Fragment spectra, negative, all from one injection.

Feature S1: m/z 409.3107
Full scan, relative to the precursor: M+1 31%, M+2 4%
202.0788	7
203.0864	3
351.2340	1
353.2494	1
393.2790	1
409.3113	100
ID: C28H41O2-; most likely C28H42O2 as [M-H]-. No structure assigned. Observed at 0.9 min. Energy setting: 33.

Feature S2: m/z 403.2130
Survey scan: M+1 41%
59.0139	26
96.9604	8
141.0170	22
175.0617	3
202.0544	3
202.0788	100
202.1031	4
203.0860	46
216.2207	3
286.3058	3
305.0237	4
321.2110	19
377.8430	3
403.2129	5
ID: Best ion formula, uncertain: C18H36NaO6S-. Another ion of the same compound would help confirm this. Observed at 0.9 min. Energy setting: 33.

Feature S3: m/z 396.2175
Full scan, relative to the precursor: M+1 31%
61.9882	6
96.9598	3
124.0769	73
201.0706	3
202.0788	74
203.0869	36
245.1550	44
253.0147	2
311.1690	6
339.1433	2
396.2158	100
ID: Candidate ion formulas, none certain: C24H30NO4- (score 0.85, explains 83%). Top candidate: [M-H]- of C24H31NO4. If C24H30NO4-: fragments: 245.1550 C16H21O2-, 124.0769 C7H10NO-. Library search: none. Observed at 0.9 min. Energy setting: 33.

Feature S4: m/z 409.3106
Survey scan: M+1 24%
61.9884	1
202.0788	7
203.0867	3
327.1851	1
335.2377	1	C24H31O-
337.2170	1	C23H29O2-
353.2494	1	C24H33O2-
393.2808	2	C27H37O2-
409.3107	100	precursor
ID: C28H41O2-; most likely C28H42O2 as [M-H]-. No structure assigned. (p = 0.71). Observed at 1.0 min. Energy setting: 33.
Structure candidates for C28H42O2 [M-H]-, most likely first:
2,6-ditert-butyl-4-(3,5-ditert-butyl-4-hydroxyphenyl)phenol, CC(C)(C)c1cc(-c2cc(C(C)(C)C)c(O)c(C(C)(C)C)c2)cc(C(C)(C)C)c1O (31%)
2,4-ditert-butyl-6-(3,5-ditert-butyl-2-hydroxyphenyl)phenol, CC(C)(C)c1cc(-c2cc(C(C)(C)C)cc(C(C)(C)C)c2O)c(O)c(C(C)(C)C)c1 (9%)
other (60%)

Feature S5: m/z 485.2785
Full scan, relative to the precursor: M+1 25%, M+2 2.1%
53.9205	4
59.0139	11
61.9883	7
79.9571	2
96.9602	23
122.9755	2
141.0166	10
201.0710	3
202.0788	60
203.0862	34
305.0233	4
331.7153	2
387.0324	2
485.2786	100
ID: Small ions: 59.0139 C2H3O2-. Candidate ion formulas, none certain: C22H45O9S- (score 0.27, explains 67%). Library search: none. Observed at 1.0 min. Energy setting: 33.

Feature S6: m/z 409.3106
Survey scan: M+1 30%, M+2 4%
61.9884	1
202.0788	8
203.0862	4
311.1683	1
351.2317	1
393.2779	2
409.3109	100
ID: C28H41O2-; most likely C28H42O2 as [M-H]-. No structure assigned. Observed at 1.0 min. Energy setting: 33.

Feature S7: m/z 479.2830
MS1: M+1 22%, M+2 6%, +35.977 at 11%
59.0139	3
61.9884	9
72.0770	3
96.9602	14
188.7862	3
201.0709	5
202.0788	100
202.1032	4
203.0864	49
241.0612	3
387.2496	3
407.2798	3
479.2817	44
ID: Candidate ion formulas, none certain: C27H43O5S- (score 0.22, explains 75%). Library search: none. Observed at 1.1 min. Energy setting: 33.

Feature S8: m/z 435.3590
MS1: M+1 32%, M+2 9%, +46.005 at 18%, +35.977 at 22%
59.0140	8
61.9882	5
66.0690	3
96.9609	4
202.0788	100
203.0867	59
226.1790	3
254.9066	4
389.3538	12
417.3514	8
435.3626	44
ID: Precursor loses CH2O2 to 389.3538. Small ions: 59.0140 C2H3O2-. No formula scored well. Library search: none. Observed at 1.1 min. Energy setting: 33.

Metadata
Instrument: Thermo Orbitrap Exploris 120
Run type: pooled QC
Sample: chromatography: HILIC; ACQUITY UPLC BEH Amide (150 x 2.1 mm, 1.7 μm); material: Colon
Title: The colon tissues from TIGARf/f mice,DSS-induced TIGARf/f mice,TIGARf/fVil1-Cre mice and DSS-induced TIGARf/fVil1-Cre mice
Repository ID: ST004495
